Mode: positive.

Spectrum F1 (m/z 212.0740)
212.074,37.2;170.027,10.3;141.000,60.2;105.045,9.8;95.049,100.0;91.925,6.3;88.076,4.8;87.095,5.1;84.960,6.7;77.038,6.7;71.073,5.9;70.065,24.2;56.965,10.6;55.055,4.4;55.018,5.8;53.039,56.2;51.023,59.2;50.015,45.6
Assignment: Precursor loses C3H6 to 170.027. Ion formula probably C10H14NO2S+. Observed at 4.3 min.
Ranked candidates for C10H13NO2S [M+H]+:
1-(benzenesulfonyl)pyrrolidine, O=S(=O)(c1ccccc1)N1CCCC1: 0.44
none of these: 0.56

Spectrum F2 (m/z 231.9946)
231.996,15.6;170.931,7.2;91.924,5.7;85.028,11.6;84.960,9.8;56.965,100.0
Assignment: Likely inorganic or metal-containing ion. This scan alone may not settle the call. Observed at 4.3 min.

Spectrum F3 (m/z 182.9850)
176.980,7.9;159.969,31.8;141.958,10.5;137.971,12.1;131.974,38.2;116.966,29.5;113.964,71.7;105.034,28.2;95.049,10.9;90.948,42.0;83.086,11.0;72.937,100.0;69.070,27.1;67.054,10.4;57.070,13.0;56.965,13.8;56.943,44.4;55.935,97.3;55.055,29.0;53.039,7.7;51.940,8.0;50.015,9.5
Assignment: Likely inorganic or metal-containing ion. Observed at 4.3 min.

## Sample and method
Sample origin: Homo sapiens
Acquired on: Q Exactive
Sample: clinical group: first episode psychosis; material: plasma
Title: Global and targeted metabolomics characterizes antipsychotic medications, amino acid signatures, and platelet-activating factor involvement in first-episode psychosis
